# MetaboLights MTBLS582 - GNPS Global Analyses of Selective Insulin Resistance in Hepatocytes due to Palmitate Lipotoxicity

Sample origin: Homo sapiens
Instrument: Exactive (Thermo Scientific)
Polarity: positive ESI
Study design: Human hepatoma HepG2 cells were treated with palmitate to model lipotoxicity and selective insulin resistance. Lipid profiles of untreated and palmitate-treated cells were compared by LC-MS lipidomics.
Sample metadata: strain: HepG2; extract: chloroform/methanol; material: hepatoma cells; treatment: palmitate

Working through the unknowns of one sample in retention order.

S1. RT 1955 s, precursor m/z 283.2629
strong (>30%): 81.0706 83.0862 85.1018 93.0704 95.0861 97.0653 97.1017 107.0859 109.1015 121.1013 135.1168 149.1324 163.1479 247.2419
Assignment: Likely formula C18H34O2 ([M+H]+, ion C18H35O2+). Likely class: Fatty Acyls. (p = 0.87).
Peak assignments: m/z 149.1324 C11H17+; m/z 135.1168 C10H15+; m/z 121.1013 C9H13+; m/z 109.1015 C8H13+; m/z 107.0859 C8H11+; m/z 97.1017 C7H13+; m/z 97.0653 C6H9O+; m/z 95.0861 C7H11+; m/z 93.0704 C7H9+; m/z 85.1018 C6H13+; m/z 83.0862 C6H11+; m/z 81.0706 C6H9+

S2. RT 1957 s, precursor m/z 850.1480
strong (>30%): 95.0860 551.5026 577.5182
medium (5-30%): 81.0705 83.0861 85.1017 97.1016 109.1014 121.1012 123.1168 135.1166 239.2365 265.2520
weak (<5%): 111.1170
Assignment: By mass alone: 123.1168 C9H15+, 121.1012 C9H13+, 109.1014 C8H13+, 97.1016 C7H13+, 95.0860 C7H11+, 85.1017 C6H13+, 83.0861 C6H11+, 81.0705 C6H9+.

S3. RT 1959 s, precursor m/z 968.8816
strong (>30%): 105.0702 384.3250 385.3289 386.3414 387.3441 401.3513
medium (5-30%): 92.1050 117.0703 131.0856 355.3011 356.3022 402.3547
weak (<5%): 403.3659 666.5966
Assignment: By mass alone: 131.0856 C10H11+, 117.0703 C9H9+, 105.0702 C8H9+.

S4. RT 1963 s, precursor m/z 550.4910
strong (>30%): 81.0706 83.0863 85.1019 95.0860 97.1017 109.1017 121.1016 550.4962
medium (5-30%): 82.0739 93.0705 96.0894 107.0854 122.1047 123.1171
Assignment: Tentative composition C35H65O4+.

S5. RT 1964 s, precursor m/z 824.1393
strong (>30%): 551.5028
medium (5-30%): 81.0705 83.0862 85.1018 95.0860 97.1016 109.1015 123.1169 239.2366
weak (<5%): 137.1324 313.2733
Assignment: By mass alone: 123.1169 C9H15+, 109.1015 C8H13+, 97.1016 C7H13+, 95.0860 C7H11+, 85.1018 C6H13+, 83.0862 C6H11+, 81.0705 C6H9+.

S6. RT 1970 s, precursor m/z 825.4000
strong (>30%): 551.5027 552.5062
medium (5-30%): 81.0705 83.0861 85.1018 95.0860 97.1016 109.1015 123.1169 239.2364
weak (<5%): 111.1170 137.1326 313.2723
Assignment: By mass alone: 123.1169 C9H15+, 109.1015 C8H13+, 97.1016 C7H13+, 95.0860 C7H11+, 85.1018 C6H13+, 83.0861 C6H11+, 81.0705 C6H9+.

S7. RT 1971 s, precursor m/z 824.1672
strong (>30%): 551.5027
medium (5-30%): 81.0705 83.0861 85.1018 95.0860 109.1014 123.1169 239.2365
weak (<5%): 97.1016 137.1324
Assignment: By mass alone: 123.1169 C9H15+, 109.1014 C8H13+, 95.0860 C7H11+, 85.1018 C6H13+, 83.0861 C6H11+, 81.0705 C6H9+.

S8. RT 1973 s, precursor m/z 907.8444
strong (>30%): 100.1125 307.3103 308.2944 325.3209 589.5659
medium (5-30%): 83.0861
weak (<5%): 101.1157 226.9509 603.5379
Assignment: Tentative composition C56H111N2O6+. This ion alone may not settle the call.
